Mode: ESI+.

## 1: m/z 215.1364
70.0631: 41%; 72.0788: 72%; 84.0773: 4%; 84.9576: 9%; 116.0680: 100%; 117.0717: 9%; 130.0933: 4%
Likely formula C10H18N2O3 ([M+H]+, ion C10H19N2O3+). Likely class: Carboxylic acids and derivatives. This scan alone may not settle the call. tR 0.4 min.

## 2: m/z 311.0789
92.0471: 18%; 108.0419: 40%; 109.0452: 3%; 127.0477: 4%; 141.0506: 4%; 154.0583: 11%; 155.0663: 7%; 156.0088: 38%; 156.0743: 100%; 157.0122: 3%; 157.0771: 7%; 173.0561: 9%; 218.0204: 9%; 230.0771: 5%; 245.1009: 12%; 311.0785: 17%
[M+H]+ of C12H14N4O4S, probably Sulfadimethoxine, COc1cc(NS(=O)(=O)c2ccc(N)cc2)nc(OC)n1. Likely class: Benzene and substituted derivatives. tR 3.9 min.
Chance of each structure for C12H14N4O4S [M+H]+: Sulfadimethoxine, COc1cc(NS(=O)(=O)c2ccc(N)cc2)nc(OC)n1, p=0.79; sulphamoprine, COc1cc(OC)nc(NS(=O)(=O)c2ccc(N)cc2)n1, p=0.09; Sulfadoxine, COc1ncnc(NS(=O)(=O)c2ccc(N)cc2)c1OC, p=0.05; other, p=0.07

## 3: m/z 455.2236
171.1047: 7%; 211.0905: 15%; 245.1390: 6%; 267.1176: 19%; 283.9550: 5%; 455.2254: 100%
Ion formula probably C23H28N8NaO+. tR 4.8 min.
Chance of each structure for C23H28N8O [M+Na]+: CCn1c(C(=O)N(C2CC2)C2CC2)cc2c3c(ncn3C)c(Nc3cc(C)n(C)n3)nc21, p=0.32; other, p=0.68

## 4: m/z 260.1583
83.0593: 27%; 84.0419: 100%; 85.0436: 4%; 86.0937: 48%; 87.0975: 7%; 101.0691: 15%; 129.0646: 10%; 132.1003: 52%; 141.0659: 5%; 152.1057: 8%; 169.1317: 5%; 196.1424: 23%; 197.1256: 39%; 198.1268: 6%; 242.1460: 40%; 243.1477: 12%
Mass differences fit H2O to 242.1460, CH2O2 + H2O to 196.1424. Composition C11H22N3O4+; not identified further. Likely class: Carboxylic acids and derivatives. tR 0.6 min.

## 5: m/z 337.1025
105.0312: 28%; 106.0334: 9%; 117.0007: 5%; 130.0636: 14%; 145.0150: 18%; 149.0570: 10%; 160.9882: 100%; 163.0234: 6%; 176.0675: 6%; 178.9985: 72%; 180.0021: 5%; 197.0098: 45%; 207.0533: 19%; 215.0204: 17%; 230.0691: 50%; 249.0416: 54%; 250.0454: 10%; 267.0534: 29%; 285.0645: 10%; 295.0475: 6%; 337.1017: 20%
Ion formula probably C18H18NaO5+. This spectrum alone may not be enough to confirm it. Some main peaks are unassigned, so the spectrum may be mixed. tR 3.7 min.

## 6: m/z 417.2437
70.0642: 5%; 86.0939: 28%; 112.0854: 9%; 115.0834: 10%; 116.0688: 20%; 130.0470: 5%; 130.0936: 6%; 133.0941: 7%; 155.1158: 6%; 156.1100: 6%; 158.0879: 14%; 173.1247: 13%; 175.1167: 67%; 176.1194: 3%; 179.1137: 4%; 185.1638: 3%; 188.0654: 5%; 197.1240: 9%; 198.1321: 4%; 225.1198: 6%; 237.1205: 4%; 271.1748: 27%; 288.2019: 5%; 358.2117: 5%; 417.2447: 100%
Likely formula C17H32N6O6 ([M+H]+, ion C17H33N6O6+). Likely class: Polypeptides. tR 0.9 min.

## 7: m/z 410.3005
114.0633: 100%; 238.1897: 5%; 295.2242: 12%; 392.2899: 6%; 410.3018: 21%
Ion formula probably C22H40N3O4+. Another ion of the same compound would help confirm this. tR 5.1 min.

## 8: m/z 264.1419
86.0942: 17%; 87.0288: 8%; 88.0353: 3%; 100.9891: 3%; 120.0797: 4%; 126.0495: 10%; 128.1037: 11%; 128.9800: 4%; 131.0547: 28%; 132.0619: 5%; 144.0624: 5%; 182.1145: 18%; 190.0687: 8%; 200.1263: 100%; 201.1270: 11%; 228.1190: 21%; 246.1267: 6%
Mass differences fit 2 H2O to 228.1190, CH2O2 + H2O to 200.1263. By mass alone: 86.0942 C5H12N+. Formula candidates: C11H22NO6+ (score 0.25, explains 43%). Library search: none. tR 0.4 min.

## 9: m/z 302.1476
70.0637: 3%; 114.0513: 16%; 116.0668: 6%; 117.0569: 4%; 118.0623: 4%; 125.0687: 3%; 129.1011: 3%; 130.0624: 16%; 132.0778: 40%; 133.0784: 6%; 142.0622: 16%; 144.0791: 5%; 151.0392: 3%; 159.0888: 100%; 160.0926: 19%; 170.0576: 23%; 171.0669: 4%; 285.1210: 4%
Likely trp-pro, NC(Cc1c[nH]c2ccccc12)C(=O)N1CCCC1C(=O)O or a close isomer (C16H19N3O3, [M+H]+). Likely class: Carboxylic acids and derivatives. tR 2.8 min.
Chance of each structure for C16H19N3O3 [M+H]+: trp-pro, NC(Cc1c[nH]c2ccccc12)C(=O)N1CCCC1C(=O)O, p=0.85; other, p=0.15

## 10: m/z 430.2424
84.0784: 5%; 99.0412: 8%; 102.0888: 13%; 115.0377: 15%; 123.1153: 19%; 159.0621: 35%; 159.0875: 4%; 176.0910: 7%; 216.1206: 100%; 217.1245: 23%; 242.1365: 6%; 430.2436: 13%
[M+H]+ of C21H35NO8, probably COC(=O)CCC(=O)OCCN1C(C)(C)CC(OC(=O)CCC(=O)OC)CC1(C)C. Likely class: Carboxylic acids and derivatives. tR 3.4 min.
Chance of each structure for C21H35NO8 [M+H]+: COC(=O)CCC(=O)OCCN1C(C)(C)CC(OC(=O)CCC(=O)OC)CC1(C)C, p=0.78; other, p=0.22

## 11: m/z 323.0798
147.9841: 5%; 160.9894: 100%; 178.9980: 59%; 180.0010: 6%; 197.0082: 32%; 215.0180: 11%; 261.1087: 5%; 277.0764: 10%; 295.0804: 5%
Reads as metal adduct ion. tR 4.6 min.

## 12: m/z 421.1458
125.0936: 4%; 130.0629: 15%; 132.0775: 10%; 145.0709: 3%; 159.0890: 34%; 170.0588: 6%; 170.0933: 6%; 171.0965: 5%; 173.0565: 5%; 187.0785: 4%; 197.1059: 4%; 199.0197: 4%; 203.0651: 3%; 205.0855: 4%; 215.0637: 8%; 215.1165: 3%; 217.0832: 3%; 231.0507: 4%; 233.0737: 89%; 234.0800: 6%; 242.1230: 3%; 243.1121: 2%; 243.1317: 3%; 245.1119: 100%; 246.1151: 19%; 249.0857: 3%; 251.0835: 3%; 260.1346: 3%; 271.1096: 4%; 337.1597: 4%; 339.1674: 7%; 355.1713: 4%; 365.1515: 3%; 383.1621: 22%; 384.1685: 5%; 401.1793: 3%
Mass differences fit C6H8O6 to 245.1119. Ion formula probably C19H26NaO9+. This scan alone may not settle the call. Some main peaks are unassigned, so the spectrum may be mixed. tR 3.5 min.

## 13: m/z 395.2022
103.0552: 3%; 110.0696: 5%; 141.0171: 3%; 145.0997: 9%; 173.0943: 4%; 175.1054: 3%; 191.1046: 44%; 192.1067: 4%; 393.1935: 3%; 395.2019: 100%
[M+Na]+ of C19H32O7; a weak lead is Megastigm-5-en-4-one 9-glucoside, CC1=C(CCC(C)OC2OC(CO)C(O)C(O)C2O)C(C)(C)CCC1=O or something close to it. Likely class: Fatty Acyls. Another ion of the same compound would help confirm this. tR 3.6 min.

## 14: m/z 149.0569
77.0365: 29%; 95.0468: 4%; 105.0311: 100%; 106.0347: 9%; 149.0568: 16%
Ion formula probably C7H10NaO2+. May be an in-source fragment. tR 6.0 min.

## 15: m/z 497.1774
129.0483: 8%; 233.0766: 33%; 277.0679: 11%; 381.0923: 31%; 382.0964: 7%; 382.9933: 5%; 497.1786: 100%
Likely formula C25H30O9 ([M+Na]+, ion C25H30NaO9+). Likely class: Benzene and substituted derivatives. tR 5.7 min.

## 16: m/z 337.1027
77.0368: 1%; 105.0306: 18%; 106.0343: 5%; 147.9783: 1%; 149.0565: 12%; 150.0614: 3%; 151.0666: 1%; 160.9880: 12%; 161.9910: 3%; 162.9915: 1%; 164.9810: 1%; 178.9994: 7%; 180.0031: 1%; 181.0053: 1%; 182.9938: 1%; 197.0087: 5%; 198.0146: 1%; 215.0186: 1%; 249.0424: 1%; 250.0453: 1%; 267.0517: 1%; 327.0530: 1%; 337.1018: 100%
[M+Na]+ of C18H18O5, probably Diethylene glycol dibenzoate, O=C(OCCOCCOC(=O)c1ccccc1)c1ccccc1. tR 6.0 min.

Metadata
Organism or sample type: Homo sapiens
Instrument: maXis
Study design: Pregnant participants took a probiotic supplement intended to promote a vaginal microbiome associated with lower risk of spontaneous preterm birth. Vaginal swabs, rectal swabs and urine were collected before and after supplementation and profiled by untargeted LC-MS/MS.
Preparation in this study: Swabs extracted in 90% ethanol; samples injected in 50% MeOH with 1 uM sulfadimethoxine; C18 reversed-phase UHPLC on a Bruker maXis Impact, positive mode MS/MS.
This injection: material: vaginal swab; treatment: before probiotic supplement; clinical group: pregnant; method: C18 RP-UHPLC, positive, Bruker maXis Impact
Data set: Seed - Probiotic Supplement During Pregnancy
